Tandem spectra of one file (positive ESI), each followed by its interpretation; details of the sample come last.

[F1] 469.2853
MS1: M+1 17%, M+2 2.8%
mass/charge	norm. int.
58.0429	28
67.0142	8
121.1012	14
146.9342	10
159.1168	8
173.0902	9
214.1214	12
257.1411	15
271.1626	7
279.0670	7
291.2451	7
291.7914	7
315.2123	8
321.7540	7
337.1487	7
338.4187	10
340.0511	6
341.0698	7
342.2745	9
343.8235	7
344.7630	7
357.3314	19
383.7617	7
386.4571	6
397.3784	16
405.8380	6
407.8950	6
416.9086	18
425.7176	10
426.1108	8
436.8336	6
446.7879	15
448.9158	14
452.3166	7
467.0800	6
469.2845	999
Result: No confident match or formula. Retention 453 s. CE 15.

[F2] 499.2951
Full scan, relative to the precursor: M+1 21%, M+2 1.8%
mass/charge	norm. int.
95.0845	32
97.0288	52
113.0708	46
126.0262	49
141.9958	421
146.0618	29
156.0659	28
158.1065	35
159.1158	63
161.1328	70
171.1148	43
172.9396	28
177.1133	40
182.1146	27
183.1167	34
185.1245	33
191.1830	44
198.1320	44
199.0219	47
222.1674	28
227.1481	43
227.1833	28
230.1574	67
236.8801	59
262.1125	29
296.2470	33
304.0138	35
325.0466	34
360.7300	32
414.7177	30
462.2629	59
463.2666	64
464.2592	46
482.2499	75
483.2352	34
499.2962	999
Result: Neutral losses: H2O + NH3 to 464.2592. Retention 434 s. CE 15.

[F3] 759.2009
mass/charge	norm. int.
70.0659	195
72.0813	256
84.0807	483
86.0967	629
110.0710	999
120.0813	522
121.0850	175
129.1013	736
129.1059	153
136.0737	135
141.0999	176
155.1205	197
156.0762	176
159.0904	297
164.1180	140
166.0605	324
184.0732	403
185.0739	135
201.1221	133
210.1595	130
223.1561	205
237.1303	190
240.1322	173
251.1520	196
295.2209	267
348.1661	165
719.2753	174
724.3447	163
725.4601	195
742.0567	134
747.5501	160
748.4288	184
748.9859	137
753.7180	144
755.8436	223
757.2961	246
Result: Unknown. The spectrum may be mixed. Retention 386 s. CE 15.

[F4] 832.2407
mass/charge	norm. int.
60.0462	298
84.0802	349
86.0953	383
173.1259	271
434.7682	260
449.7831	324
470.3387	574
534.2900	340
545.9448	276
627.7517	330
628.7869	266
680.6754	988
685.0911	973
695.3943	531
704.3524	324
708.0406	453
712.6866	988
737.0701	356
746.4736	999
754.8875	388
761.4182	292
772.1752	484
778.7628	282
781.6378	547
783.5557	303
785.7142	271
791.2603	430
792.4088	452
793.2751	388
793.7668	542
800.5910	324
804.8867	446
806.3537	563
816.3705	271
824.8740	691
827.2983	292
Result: No annotation. The spectrum may be mixed. Retention 424 s. CE 15.

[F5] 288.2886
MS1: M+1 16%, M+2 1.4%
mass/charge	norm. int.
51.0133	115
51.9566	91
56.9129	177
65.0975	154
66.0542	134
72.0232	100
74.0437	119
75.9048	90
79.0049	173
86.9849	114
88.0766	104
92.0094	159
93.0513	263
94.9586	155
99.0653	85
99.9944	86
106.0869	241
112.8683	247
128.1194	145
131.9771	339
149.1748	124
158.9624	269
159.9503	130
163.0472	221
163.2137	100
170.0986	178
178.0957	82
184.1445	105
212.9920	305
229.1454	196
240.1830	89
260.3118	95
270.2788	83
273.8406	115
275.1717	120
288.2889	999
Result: Neutral losses: H2O to 270.2788. Retention 447 s. CE 15.

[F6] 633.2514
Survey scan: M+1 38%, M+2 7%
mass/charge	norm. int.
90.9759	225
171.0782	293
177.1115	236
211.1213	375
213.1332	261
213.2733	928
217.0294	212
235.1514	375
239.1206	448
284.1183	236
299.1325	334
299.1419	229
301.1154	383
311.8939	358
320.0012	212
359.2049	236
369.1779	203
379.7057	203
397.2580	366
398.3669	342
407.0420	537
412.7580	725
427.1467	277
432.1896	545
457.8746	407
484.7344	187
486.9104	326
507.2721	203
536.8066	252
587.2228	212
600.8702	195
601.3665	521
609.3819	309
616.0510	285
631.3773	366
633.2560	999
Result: Best ion formula, uncertain: C33H37N4O9+. This spectrum alone may not be enough to confirm it. Retention 454 s. CE 15.

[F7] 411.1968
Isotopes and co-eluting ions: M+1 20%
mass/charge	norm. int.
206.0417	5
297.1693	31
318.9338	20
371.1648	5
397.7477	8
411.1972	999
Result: Best ion formula, uncertain: C19H32NaO8+. Retention 448 s. CE 15.

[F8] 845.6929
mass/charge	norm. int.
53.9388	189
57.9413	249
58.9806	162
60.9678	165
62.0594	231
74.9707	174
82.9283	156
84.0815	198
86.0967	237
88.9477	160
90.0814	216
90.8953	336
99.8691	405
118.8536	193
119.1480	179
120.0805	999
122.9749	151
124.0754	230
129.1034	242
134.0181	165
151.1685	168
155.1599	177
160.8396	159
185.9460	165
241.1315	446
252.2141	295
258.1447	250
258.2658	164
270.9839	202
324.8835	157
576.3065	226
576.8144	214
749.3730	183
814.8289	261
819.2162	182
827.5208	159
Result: No annotation. The spectrum may be mixed. Retention 393 s. CE 15.

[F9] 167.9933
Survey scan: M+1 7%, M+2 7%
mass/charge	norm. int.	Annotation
53.0530	99
54.8917	49
57.9655	33
57.9892	74
58.0485	68
59.9392	30
65.0224	51
65.0393	28
66.0450	30
66.9346	58
66.9793	50
68.8861	40
77.0391	59	C6H5+ (loss of CHNS2)
80.0494	71
81.0147	85
90.0364	60
90.9516	30
92.0492	64	C6H6N+ (loss of CS2)
94.9105	36
97.1234	33
102.0127	114
108.0039	81
109.0112	181	C6H5S+ (loss of CHNS)
109.0225	28
110.0189	71
121.9285	35
124.0221	217	C6H6NS+ (loss of CS)
126.9816	30
131.1577	62
134.0061	47	C7H4NS+ (loss of H2S)
134.9645	39
135.0140	885	C7H5NS+•
136.0205	324
137.0096	28
149.9923	31
167.9939	999	C7H6NS2+ (precursor)
Result: [M+H]+ of C7H5NS2; best candidate, uncertain: 2-Mercaptobenzothiazole, Sc1nc2ccccc2s1. This scan alone may not settle the call. Retention 388 s. CE 15.
Candidates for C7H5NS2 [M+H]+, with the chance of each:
0.52 2-Mercaptobenzothiazole, Sc1nc2ccccc2s1
0.48 none of these

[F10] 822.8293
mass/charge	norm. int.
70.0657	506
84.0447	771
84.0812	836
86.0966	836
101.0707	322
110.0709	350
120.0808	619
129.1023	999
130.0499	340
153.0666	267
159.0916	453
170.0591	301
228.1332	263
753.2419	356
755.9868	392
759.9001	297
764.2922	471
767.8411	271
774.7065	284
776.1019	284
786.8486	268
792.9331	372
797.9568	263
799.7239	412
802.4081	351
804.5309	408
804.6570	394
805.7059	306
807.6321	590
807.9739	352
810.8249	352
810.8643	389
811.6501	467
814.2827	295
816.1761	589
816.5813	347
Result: Unknown. The spectrum may be mixed. Retention 402 s. CE 15.

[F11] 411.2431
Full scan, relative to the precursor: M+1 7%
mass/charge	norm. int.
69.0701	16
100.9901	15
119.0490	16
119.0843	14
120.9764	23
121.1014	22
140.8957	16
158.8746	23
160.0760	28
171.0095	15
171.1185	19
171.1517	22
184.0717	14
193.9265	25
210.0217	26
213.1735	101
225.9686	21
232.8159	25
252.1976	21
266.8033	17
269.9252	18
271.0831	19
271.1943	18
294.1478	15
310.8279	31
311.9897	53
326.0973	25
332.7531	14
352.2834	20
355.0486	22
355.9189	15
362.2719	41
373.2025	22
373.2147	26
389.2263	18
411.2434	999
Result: Unassigned. Retention 428 s. CE 15.

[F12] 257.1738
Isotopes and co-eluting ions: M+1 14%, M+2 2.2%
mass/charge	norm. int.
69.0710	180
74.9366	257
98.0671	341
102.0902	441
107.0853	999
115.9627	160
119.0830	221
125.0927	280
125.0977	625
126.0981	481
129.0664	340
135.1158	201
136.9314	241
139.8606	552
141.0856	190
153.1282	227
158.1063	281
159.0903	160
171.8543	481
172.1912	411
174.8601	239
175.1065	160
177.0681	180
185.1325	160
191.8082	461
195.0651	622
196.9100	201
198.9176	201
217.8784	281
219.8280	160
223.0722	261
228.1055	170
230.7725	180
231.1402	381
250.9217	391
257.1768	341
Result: Composition C14H25O4+; not identified further. This scan alone may not settle the call. Some main peaks are unassigned, so the spectrum may be mixed. Retention 427 s. CE 15.

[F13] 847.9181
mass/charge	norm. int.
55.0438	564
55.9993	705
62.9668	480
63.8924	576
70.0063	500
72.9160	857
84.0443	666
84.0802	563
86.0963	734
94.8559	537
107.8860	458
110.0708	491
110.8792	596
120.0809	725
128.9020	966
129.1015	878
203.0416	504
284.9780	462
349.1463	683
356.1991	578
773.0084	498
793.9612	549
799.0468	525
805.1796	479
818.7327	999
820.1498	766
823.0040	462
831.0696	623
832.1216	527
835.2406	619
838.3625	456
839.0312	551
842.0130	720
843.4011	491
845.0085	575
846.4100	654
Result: Reads as multiply charged ion. Another ion of the same compound would help confirm this. The spectrum may be mixed. Retention 406 s. CE 15.

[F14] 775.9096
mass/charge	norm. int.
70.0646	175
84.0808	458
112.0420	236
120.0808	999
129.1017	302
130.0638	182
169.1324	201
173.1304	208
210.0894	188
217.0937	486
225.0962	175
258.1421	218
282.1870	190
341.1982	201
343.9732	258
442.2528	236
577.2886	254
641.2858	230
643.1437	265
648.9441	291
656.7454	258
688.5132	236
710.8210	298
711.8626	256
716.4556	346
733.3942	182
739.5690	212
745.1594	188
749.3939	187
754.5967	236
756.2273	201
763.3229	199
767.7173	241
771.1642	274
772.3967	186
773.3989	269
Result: No confident match or formula. The spectrum may be mixed. Retention 394 s. CE 15.

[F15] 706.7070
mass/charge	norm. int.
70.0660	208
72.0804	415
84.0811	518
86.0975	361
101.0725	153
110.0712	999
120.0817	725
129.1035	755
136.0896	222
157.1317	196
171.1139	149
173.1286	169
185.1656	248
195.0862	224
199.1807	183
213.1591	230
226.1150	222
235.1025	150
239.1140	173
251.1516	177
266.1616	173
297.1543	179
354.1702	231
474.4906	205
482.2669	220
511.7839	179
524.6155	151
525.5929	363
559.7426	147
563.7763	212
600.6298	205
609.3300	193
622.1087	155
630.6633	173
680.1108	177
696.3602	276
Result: Not annotated. The spectrum may be mixed. Retention 382 s. CE 15.

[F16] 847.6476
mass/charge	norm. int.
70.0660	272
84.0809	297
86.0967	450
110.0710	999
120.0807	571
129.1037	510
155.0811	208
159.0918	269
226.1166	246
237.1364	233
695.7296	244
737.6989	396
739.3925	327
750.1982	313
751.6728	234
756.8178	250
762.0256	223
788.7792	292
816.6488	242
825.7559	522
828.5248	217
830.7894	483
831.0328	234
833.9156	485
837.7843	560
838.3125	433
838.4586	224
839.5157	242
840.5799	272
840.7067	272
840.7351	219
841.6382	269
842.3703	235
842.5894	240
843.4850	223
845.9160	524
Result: No confident match or formula. The spectrum may be mixed. Retention 383 s. CE 15.

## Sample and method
Acquired on: Waters SYNAPT G2-S
